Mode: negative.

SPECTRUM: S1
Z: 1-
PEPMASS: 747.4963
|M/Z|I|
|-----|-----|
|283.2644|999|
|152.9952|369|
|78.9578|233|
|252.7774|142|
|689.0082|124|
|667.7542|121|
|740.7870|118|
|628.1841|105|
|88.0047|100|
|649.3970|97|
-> Ion C43H72O8P-, likely [M-H]- of C43H73O8P; structure open. Elutes at 1026 s.

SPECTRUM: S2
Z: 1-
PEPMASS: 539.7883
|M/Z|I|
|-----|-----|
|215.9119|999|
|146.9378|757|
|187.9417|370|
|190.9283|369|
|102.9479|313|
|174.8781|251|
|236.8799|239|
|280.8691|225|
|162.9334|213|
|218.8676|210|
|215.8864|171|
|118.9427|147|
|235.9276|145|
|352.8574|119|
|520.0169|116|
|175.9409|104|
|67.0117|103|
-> Likely inorganic or metal-containing ion. Elutes at 1034 s.

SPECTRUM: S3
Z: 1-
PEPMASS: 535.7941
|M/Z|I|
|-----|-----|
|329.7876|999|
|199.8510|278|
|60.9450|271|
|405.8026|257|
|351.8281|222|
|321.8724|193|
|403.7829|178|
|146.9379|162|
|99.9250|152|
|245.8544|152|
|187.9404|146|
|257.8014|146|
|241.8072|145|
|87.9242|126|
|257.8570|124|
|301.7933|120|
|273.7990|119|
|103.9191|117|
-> Likely inorganic or metal-containing ion. Elutes at 1038 s.

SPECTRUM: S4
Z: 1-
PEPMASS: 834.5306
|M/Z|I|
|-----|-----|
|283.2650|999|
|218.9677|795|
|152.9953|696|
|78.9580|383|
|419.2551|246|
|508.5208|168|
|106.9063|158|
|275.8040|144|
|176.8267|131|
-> Ion formula C46H77NO10P-; adduct and structure open. A better scan would help confirm this. Elutes at 1040 s.

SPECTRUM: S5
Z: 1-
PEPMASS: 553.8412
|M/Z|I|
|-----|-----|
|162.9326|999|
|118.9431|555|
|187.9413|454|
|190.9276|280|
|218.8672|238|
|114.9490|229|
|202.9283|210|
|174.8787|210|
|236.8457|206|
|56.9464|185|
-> Likely inorganic or metal-containing ion. Elutes at 1041 s.

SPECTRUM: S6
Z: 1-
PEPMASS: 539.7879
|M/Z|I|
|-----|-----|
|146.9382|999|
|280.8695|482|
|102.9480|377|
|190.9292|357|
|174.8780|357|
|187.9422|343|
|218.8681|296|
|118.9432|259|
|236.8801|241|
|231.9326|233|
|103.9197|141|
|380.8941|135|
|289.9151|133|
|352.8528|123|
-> Likely inorganic or metal-containing ion. Elutes at 1045 s.

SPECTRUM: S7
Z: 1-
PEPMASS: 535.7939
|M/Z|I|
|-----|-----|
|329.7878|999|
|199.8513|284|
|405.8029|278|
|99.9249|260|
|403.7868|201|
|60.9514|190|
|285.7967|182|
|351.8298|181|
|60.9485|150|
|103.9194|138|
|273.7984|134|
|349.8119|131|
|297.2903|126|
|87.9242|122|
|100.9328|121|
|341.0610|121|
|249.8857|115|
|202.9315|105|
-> Likely inorganic or metal-containing ion. Elutes at 1049 s.

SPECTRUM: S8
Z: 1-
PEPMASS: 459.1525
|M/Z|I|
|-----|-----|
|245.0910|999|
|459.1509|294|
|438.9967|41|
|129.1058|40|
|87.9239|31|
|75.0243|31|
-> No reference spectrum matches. Formula candidates: C21H23N4O8- (67% of fragment height). Elutes at 1050 s.

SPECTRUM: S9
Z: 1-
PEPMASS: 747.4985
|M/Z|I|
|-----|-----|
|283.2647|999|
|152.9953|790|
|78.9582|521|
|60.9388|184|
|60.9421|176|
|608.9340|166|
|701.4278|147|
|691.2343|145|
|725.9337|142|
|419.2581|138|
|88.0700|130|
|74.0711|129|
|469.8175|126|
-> Ion C43H72O8P-, likely [M-H]- of C43H73O8P; structure open. Elutes at 1051 s.

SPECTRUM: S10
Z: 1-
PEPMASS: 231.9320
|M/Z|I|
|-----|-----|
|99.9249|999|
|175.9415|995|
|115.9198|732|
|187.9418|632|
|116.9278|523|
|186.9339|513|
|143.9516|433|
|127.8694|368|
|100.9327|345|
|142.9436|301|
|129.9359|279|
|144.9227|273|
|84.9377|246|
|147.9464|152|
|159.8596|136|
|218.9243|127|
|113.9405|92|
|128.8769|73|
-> Likely inorganic or metal-containing ion. Elutes at 1056 s.

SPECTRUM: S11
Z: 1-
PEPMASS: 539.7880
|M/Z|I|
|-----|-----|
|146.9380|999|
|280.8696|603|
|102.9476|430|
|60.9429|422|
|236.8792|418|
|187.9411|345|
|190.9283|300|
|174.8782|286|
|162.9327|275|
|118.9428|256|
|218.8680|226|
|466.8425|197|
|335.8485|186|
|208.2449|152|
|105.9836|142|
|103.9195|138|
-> Likely inorganic or metal-containing ion. Elutes at 1056 s.

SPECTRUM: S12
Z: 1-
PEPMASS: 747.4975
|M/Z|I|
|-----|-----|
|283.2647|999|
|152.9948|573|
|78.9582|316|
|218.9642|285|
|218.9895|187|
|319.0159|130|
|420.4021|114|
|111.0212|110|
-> Ion C43H72O8P-, likely [M-H]- of C43H73O8P; structure open. Elutes at 1070 s.

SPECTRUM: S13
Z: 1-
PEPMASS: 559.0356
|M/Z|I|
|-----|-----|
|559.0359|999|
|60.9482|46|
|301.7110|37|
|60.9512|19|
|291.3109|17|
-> Likely inorganic or metal-containing ion. Elutes at 1073 s.

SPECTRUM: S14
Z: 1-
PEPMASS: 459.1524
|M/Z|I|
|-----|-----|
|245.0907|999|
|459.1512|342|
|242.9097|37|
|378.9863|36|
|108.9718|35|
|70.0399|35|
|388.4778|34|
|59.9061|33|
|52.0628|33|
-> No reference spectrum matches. Formula candidates: C21H23N4O8- (43% of fragment height). Elutes at 1073 s.

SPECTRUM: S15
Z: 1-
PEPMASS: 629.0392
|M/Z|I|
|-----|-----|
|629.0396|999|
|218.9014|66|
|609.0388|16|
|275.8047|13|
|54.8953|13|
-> Likely inorganic or metal-containing ion. Elutes at 1077 s.

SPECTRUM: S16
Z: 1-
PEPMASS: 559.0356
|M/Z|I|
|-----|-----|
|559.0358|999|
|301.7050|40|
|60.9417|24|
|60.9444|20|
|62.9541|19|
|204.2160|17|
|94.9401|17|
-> Likely inorganic or metal-containing ion. Elutes at 1084 s.

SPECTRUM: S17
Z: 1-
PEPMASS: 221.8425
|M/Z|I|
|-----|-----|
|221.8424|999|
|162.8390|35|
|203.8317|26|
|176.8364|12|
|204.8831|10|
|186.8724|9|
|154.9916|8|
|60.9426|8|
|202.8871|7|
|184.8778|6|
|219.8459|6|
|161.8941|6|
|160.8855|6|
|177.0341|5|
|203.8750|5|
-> Likely inorganic or metal-containing ion. Elutes at 1094 s.

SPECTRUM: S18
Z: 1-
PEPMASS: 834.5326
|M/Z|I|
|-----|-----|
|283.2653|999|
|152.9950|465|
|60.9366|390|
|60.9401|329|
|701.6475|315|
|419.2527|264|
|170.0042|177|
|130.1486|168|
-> Ion formula C46H77NO10P-; adduct and structure open. A better scan would help confirm this. Elutes at 1110 s.

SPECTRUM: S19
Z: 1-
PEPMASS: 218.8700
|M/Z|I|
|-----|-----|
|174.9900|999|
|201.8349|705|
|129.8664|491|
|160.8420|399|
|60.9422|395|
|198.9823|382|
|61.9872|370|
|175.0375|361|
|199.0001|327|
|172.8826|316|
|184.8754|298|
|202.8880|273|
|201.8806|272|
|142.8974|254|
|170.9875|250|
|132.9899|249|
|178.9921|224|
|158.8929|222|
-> Likely inorganic or metal-containing ion. The spectrum may be mixed. Elutes at 1115 s.

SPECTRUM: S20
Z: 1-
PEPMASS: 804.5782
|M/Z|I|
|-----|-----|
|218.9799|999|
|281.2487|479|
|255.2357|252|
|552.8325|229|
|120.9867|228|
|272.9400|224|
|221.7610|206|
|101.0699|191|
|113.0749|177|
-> Ion formula C43H83NO10P-; adduct and structure open. Elutes at 1115 s.

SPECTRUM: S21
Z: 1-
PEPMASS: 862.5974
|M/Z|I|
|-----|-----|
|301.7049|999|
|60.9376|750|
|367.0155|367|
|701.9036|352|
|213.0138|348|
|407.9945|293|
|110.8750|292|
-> Tentative composition C49H85NO9P-. The spectrum may be mixed. Elutes at 1122 s.

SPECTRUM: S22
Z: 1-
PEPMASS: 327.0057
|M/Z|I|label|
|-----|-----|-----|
|327.0056|999|C13H6F3N2O3S- precursor|
|307.0009|228|C13H5F2N2O3S- (loss of HF)|
|218.9701|89||
|286.9931|77||
|291.1978|21||
|111.9347|16||
-> Tentative composition C13H6F3N2O3S-. Elutes at 1124 s.
Possible structures for C13H7F3N2O3S [M-H]- (probability): Oc1ccc(-c2onc(C(F)(F)F)c2-c2cscn2)c(O)c1 (0.35); something else (0.65)

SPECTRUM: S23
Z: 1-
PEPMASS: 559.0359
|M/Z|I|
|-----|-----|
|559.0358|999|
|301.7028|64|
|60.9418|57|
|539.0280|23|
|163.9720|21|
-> Likely inorganic or metal-containing ion. Elutes at 1143 s.

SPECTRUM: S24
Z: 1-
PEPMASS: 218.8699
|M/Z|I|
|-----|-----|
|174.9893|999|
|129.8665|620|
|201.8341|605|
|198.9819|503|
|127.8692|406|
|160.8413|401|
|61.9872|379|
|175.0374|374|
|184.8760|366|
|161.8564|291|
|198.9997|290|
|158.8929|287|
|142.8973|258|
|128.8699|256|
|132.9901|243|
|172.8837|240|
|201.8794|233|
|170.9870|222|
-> Likely inorganic or metal-containing ion. Elutes at 1146 s.

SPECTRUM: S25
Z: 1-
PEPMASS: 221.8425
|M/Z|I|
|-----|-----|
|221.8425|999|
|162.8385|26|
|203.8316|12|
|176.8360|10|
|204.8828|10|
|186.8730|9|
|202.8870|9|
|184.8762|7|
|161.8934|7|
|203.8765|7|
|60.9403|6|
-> Likely inorganic or metal-containing ion. Elutes at 1153 s.

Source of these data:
Source: Danio rerio
Mass spectrometer: Thermo Q Exactive HF-X Orbitrap
Preparation in this study: Whole zebrafish (4 weeks) homogenized in MTBE/methanol/water; upper phase dried, reconstituted in IPA. Reversed-phase C18 UPLC, Q Exactive, positive/negative switching, data-dependent MS/MS; LipidSearch.
Material: muscle
Method: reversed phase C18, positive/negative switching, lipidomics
Time: 4 weeks
Genotype: tango2 mutant
This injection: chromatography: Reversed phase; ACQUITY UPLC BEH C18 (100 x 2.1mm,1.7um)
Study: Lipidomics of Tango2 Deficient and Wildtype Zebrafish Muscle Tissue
